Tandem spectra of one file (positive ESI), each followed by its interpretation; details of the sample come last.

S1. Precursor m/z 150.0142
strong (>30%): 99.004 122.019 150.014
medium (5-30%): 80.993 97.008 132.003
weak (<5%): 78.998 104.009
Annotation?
Precursor loses H2O to 132.003, CO to 122.019. RT 0.4 min.

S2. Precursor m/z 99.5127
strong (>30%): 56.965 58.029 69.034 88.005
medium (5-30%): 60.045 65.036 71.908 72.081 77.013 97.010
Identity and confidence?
Not annotated. RT 0.4 min.

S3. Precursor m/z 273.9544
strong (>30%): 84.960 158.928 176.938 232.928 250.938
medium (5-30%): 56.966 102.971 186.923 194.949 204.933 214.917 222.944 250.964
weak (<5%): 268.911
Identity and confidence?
Reads as inorganic or metal-containing ion. (p = 0.80). RT 0.4 min.

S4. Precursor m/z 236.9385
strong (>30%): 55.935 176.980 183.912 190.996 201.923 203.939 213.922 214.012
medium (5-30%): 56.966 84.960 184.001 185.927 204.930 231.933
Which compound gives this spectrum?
Reads as inorganic or metal-containing ion. (p = 0.80). RT 0.4 min.

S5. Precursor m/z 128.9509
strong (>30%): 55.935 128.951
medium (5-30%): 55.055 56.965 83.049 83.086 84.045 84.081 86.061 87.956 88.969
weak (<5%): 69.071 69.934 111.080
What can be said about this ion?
Reads as inorganic or metal-containing ion. (p = 0.80). RT 0.4 min.

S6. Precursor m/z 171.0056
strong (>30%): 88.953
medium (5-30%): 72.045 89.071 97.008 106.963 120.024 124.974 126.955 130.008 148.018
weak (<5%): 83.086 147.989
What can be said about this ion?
No annotation. RT 0.4 min.

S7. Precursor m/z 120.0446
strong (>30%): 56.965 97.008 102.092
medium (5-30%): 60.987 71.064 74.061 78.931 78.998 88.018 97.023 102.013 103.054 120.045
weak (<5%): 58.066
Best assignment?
Ion formula probably C7H6NO+. This spectrum alone may not be enough to confirm it. RT 0.4 min.

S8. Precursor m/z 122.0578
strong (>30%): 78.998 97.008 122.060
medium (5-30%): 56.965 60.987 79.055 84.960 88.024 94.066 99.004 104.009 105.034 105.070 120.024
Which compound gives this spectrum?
Ion formula probably C5H9NNaO+. This ion alone may not settle the call. RT 0.4 min.

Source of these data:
MS platform: Q Exactive Plus
Extract: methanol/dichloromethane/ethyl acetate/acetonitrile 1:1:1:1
Material: backyard soil
State: PA
Setting: city: Hummelstown
Method: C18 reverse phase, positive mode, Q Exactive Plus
Data set: Universtiy of Oklahoma USA soils 2019
Keywords: soil, citizen science
